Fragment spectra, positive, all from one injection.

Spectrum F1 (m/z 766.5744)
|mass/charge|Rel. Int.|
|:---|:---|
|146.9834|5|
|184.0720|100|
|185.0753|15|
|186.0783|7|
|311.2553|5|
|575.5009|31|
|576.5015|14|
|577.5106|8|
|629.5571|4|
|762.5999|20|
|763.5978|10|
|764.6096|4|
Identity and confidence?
Best ion formula, uncertain: C44H81NO7P+. This scan alone may not settle the call. Confidence 0.82. tR 12.7 min.
Peak formulas, by exact mass: 146.9834 C4H4O4P+; 311.2553 C19H35O3+; 575.5009 C37H67O4+ (C7H14NO3P lost)

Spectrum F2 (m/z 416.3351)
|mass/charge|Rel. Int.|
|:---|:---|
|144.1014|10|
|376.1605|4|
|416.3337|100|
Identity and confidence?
Tentatively the lipid CAR 16:0;O (C23H45NO5, [M+H]+). This scan alone may not settle the call. Confidence 0.68. tR 7.4 min.
Peak formulas, by exact mass: 144.1014 C7H14NO2+; 416.3337 precursor

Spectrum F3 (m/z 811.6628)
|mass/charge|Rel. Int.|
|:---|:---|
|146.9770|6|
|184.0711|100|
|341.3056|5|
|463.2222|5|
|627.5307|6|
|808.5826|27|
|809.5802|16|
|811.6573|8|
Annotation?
The ion is C47H92N2O6P+. Some main peaks are unassigned, so the spectrum may be mixed. tR 11.0 min.

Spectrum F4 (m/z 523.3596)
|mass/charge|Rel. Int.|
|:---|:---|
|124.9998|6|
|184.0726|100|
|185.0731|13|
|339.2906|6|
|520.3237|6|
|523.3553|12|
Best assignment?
The ion is C26H53NO7P+. Class: Glycerophospholipids. The selected precursor is its M+1 isotope peak. Confidence 0.95. tR 7.8 min.

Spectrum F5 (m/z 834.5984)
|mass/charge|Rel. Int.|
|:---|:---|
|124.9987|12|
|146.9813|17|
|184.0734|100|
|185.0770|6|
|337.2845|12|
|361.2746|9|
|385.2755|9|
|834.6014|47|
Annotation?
Likely the lipid PC 40:6 (C48H84NO8P, [M+H]+). Confidence 0.84. tR 11.8 min.
Peak formulas, by exact mass: 337.2845 C18H42O3P+; 361.2746 C23H37O3+; 834.6014 precursor

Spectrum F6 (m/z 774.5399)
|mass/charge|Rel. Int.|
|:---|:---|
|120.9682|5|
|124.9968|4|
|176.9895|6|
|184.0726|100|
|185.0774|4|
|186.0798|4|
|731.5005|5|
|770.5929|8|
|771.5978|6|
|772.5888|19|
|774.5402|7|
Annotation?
Best ion formula, uncertain: C45H77NO7P+. Class: Glycerophospholipids. Confidence 0.80. tR 12.2 min.
Peak formulas, by exact mass: 120.9682 C2H2O4P+; 731.5005 C43H72O7P+ (C2H5N lost); 774.5402 precursor

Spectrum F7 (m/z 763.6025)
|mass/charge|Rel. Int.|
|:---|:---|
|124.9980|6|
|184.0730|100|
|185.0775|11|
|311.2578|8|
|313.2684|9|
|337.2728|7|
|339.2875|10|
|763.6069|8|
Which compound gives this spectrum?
Tentatively the lipid PC 34:0 (C42H84NO8P, [M+H]+). The selected precursor is its M+1 isotope peak. Confidence 0.65. tR 12.2 min.

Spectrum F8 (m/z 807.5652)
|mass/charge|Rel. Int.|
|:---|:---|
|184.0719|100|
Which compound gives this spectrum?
Tentatively the lipid PC 38:6 (C46H80NO8P, [M+H]+). The selected precursor is its M+1 isotope peak. Confidence 0.68. tR 13.0 min.

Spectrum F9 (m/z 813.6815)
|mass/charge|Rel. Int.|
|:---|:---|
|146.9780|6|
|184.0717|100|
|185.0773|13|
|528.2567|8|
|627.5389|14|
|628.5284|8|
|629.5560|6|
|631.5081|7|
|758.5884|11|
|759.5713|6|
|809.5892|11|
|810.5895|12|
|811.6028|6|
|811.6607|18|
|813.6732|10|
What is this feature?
Likely the lipid SM 42:2;O2 (C47H93N2O6P, [M+H]+). Confidence 0.85. tR 10.5 min.
Peak formulas, by exact mass: 631.5081 C36H72O6P+ (C11H22N2 lost); 813.6732 precursor

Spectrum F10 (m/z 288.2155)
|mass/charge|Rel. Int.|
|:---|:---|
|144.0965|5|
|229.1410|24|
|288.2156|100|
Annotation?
Best ion formula, uncertain: C15H30NO4+. This scan alone may not settle the call. Confidence 0.84. tR 5.0 min.
Peak formulas, by exact mass: 229.1410 C12H21O4+ (C3H9N lost); 288.2156 precursor

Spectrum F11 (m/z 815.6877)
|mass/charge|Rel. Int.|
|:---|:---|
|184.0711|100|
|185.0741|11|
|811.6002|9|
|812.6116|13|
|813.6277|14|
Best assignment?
Best ion formula, uncertain: C47H94N2O6P+. The selected precursor is its M+2 isotope peak. tR 16.3 min.

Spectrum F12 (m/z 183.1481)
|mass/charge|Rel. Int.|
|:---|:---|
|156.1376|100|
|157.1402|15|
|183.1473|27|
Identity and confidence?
The ion is C10H19N2O+. Confidence 0.97. tR 4.4 min.
Peak formulas, by exact mass: 156.1376 C9H18NO+ (HCN lost); 183.1473 precursor

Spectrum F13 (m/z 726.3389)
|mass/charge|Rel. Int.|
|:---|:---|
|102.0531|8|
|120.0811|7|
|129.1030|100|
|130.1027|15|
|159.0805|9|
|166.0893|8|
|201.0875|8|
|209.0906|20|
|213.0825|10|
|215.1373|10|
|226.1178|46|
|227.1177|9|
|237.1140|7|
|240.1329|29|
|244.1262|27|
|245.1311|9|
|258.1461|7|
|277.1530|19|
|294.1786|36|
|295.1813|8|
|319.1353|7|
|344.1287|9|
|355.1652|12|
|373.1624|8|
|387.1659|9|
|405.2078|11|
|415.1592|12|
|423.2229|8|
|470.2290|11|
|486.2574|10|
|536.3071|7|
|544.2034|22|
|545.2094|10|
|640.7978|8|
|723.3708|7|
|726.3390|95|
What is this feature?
Low-mass fragments fit 129.1030 C6H13N2O+, 120.0811 C8H10N+. tR 4.2 min.

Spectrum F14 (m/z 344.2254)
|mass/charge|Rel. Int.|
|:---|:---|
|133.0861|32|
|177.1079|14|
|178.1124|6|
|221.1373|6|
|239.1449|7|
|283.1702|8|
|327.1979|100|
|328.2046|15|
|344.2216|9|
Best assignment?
[M+NH4]+ of C14H30O8, probably heptaethylene glycol, OCCOCCOCCOCCOCCOCCOCCO. This scan alone may not settle the call. Confidence 0.75. tR 3.2 min.
Chance of each structure for C14H30O8 [M+NH4]+: heptaethylene glycol, OCCOCCOCCOCCOCCOCCOCCO: 0.75; other: 0.25
Peak formulas, by exact mass: 133.0861 C6H13O3+ from *CCOCCOCCO; 327.1979 C14H31O8+ (NH3 lost)

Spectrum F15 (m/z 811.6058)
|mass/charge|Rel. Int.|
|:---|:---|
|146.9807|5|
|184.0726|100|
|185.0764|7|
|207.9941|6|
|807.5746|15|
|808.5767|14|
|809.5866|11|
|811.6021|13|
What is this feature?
Tentatively the lipid PC 38:4 (C46H84NO8P, [M+H]+). The selected precursor is its M+1 isotope peak. Confidence 0.68. tR 11.2 min.

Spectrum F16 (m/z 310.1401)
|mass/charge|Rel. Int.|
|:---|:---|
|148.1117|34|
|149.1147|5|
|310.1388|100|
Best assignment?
[M+H]+ of C17H18F3NO, probably Fluoxetine, CNCCC(Oc1ccc(C(F)(F)F)cc1)c1ccccc1. Class: Benzene and substituted derivatives. Confidence 0.81. tR 5.7 min.
Chance of each structure for C17H18F3NO [M+H]+: Fluoxetine, CNCCC(Oc1ccc(C(F)(F)F)cc1)c1ccccc1: 0.81; other: 0.19

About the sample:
Organism: Homo sapiens
MS platform: maXis
Sample: material: lung tissue; clinical group: cystic fibrosis; extract: ethyl acetate:methanol:water 2:2:1
Data set: Cystic Fibrosis Human lung tissue
